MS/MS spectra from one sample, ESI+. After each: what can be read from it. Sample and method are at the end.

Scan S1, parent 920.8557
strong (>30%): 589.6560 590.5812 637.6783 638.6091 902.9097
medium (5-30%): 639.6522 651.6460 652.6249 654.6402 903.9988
The ion is C58H114NO6+. RT 69.3 min.

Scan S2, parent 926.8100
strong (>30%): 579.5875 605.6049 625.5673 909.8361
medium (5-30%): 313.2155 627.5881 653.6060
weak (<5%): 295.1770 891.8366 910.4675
Tentative composition C59H108NO6+. A better scan would help confirm this. RT 69.3 min.

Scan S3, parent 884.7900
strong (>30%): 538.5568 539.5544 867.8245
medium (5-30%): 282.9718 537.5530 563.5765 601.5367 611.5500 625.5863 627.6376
Tentative composition C57H104NO5+. The selected precursor is its M+2 isotope peak. RT 69.4 min.

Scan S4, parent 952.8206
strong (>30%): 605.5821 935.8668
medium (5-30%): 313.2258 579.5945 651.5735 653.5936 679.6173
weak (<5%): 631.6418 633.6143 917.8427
Tentative composition C61H110NO6+. A better scan would help confirm this. (p = 0.56). RT 69.4 min.

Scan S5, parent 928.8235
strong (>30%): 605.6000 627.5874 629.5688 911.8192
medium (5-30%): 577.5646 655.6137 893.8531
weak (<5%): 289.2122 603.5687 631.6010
Tentative composition C59H110NO6+. (p = 0.80). RT 69.5 min.

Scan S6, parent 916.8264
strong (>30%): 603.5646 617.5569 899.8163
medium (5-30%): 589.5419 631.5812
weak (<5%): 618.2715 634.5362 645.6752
The ion is C58H110NO6+. Class: Glycerolipids. A better scan would help confirm this. (p = 0.98). RT 69.5 min.

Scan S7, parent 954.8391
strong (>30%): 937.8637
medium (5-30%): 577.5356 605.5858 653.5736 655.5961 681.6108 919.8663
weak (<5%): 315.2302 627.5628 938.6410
Tentative composition C61H112NO6+. A better scan would help confirm this. Some main peaks are unassigned, so the spectrum may be mixed. RT 69.6 min.

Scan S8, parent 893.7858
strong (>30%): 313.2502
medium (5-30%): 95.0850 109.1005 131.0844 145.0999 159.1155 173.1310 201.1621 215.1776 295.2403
Small ions: 173.1310 C13H17+, 159.1155 C12H15+, 145.0999 C11H13+, 131.0844 C10H11+, 109.1005 C8H13+, 95.0850 C7H11+. RT 69.6 min.

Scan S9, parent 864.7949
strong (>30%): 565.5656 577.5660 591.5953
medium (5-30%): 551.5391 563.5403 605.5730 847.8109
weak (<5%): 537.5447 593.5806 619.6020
Tentative composition C54H106NO6+. A better scan would help confirm this. RT 69.6 min.

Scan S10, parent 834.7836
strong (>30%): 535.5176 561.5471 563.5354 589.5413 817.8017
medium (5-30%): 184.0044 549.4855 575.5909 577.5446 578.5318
Tentative composition C53H104NO5+. RT 69.7 min.

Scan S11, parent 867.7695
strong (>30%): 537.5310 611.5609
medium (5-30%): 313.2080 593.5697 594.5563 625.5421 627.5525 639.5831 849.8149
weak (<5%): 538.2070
Tentative composition C57H103O5+. A better scan would help confirm this. Some main peaks are unassigned, so the spectrum may be mixed. RT 69.7 min.

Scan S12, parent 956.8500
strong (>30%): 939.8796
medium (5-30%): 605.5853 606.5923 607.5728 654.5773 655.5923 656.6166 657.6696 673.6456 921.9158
Tentative composition C61H112NO6+. The selected precursor is its M+2 isotope peak. RT 69.9 min.

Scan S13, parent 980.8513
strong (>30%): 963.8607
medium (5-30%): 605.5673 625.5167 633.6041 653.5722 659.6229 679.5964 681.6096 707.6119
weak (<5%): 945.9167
Tentative composition C63H114NO6+. A better scan would help confirm this. RT 69.9 min.

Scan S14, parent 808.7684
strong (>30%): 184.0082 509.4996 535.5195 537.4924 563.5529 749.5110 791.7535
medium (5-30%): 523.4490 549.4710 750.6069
Tentative composition C51H102NO5+. A better scan would help confirm this. RT 69.9 min.

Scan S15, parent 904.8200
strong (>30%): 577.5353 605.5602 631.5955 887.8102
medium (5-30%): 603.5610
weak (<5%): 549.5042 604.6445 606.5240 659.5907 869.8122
Tentative composition C57H108NO6+. The selected precursor is its M+2 isotope peak. RT 70.0 min.

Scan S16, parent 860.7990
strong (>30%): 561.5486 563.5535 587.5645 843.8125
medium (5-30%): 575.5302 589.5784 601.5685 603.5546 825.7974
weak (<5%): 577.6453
Tentative composition C55H106NO5+. A better scan would help confirm this. RT 70.0 min.

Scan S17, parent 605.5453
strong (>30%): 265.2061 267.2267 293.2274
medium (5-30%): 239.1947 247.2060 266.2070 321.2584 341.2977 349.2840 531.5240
Tentative composition C39H73O4+. A better scan would help confirm this. RT 70.0 min.

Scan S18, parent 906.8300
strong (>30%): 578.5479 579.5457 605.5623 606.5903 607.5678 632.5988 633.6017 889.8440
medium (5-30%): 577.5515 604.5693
Tentative composition C57H110NO6+. The selected precursor is its M+2 isotope peak. RT 70.1 min.

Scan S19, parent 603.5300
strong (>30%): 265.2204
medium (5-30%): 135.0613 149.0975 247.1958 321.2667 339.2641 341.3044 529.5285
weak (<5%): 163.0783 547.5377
Tentative composition C39H71O4+. Some main peaks are unassigned, so the spectrum may be mixed. RT 70.1 min.

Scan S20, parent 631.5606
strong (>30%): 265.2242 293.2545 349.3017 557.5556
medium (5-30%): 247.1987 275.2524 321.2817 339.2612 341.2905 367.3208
The ion is C41H75O4+. A better scan would help confirm this. RT 70.1 min.

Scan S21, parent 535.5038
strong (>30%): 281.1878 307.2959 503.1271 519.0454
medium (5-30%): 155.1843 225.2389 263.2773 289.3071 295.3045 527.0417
No confident match or formula. RT 70.1 min.

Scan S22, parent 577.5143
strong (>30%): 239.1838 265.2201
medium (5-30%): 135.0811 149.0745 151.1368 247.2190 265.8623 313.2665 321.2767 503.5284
Tentative composition C37H69O4+. RT 70.2 min.

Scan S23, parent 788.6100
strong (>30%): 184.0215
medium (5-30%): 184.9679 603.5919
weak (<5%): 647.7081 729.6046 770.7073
Tentative composition C44H87NO8P+. A better scan would help confirm this. RT 70.2 min.

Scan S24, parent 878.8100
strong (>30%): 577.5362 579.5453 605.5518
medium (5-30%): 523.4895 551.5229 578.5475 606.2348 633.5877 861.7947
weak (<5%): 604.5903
Tentative composition C55H108NO6+. RT 70.2 min.

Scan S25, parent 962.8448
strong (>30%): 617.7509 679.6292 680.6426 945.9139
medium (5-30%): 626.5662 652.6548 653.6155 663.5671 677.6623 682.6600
Tentative composition C63H112NO5+. This ion alone may not settle the call. RT 70.3 min.

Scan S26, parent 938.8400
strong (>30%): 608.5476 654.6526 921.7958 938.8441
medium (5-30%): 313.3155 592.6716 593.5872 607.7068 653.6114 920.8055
Tentative composition C61H110NO5+. The selected precursor is its M+2 isotope peak. (p = 0.50). RT 70.3 min.

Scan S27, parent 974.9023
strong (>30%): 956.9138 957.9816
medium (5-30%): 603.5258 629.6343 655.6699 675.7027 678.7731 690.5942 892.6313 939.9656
Tentative composition C62H120NO6+. RT 70.4 min.

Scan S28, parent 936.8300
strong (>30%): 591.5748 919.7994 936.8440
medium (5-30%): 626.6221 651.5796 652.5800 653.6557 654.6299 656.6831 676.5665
Tentative composition C61H110NO5+. A better scan would help confirm this. RT 70.5 min.

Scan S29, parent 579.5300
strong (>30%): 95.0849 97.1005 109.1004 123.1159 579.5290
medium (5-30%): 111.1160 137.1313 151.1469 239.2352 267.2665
Tentative composition C37H71O4+. RT 70.5 min.

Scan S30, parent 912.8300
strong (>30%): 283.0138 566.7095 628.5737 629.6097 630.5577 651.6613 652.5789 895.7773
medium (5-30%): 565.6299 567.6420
Tentative composition C59H110NO5+. A better scan would help confirm this. RT 70.6 min.

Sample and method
Organism or sample type: Homo sapiens
Mass spectrometer: LTQ Orbitrap Velos
Preparation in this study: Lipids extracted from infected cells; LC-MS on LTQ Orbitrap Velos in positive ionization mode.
Sample metadata: treatment: icSARS-CoV infection; material: cells; time: 24 h post-infection; dose: MOI 5; method: lipidomics, positive ionization, LTQ Orbitrap Velos; strain: 2B4
Title: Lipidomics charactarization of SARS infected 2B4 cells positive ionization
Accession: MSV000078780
